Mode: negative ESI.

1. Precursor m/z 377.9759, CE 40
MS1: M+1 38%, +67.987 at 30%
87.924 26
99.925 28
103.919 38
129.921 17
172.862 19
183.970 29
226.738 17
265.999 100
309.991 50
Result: Reads as inorganic or metal-containing ion. tR 2.2 min.

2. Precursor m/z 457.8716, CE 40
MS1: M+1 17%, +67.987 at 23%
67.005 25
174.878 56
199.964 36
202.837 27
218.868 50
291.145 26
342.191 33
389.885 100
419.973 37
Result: Reads as inorganic or metal-containing ion. tR 2.2 min.

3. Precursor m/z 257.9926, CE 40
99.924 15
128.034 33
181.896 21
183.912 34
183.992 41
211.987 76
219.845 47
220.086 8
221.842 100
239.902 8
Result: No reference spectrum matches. Formula: undetermined. Neutral losses: CH2O2 to 211.987, C2H2O3 to 183.992. The spectrum may be mixed. tR 2.2 min.

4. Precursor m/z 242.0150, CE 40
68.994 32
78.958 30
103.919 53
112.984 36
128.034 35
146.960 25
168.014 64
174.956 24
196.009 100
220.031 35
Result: Reads as inorganic or metal-containing ion. The spectrum may be mixed. tR 2.2 min.

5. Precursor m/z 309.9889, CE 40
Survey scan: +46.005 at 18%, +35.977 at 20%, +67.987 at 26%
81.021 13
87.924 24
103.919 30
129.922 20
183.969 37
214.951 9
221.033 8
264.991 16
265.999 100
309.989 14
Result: Reads as inorganic or metal-containing ion. tR 2.2 min.

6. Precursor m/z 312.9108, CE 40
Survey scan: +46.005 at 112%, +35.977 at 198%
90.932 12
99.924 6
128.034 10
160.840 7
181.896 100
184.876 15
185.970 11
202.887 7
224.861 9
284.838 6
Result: Reads as inorganic or metal-containing ion. tR 2.2 min.

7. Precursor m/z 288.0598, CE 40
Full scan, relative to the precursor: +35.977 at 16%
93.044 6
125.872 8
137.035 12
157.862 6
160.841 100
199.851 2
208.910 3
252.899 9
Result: Reads as inorganic or metal-containing ion. tR 2.2 min.

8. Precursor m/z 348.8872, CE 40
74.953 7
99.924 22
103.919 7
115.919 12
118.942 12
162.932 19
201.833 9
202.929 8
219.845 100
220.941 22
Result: Reads as inorganic or metal-containing ion. The spectrum may be mixed. tR 2.2 min.

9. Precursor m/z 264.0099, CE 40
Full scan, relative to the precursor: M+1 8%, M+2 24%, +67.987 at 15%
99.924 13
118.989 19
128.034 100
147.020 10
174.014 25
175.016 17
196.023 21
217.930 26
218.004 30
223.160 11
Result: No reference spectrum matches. Ranked ion formulas (unconfirmed): C8H11NO5PS- (score 0.45, explains 68%); C9H11ClNO4S- (score 0.10, explains 54%). Neutral losses: CH2O2 to 218.004. tR 2.2 min.

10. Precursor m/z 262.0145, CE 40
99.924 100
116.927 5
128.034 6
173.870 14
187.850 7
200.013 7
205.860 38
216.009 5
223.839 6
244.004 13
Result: Reads as inorganic or metal-containing ion. The spectrum may be mixed. tR 2.2 min.

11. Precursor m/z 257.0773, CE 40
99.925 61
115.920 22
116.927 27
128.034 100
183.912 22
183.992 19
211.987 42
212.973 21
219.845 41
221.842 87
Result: Ion formula probably C10H13N2O6-. Some main peaks are unassigned, so the spectrum may be mixed. The spectrum may be mixed. tR 2.2 min.

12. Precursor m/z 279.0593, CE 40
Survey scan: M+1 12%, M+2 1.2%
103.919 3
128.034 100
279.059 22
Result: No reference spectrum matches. Ranked ion formulas (unconfirmed): C5H16N2O9P- (score 0.12, explains 60%). tR 2.2 min.

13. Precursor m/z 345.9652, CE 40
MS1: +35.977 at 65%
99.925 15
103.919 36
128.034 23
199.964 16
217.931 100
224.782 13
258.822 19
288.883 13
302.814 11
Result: Reads as inorganic or metal-containing ion. tR 2.2 min.

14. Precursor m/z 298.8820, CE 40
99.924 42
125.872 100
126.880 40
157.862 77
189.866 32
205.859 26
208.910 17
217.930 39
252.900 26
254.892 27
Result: Reads as inorganic or metal-containing ion. The spectrum may be mixed. tR 2.2 min.

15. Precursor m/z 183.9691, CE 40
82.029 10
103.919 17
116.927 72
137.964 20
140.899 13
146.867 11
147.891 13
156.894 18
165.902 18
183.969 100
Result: Reads as inorganic or metal-containing ion. The spectrum may be mixed. tR 2.2 min.

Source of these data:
Source: Edwardsiella tarda
Mass spectrometer: Agilent 6470A
This injection: material: Bacterial cells; medium: M9 minimal medium; time: 5 h; treatment: control (no arginine); strain: ATCC 15947; sample source: Wild-type
Title: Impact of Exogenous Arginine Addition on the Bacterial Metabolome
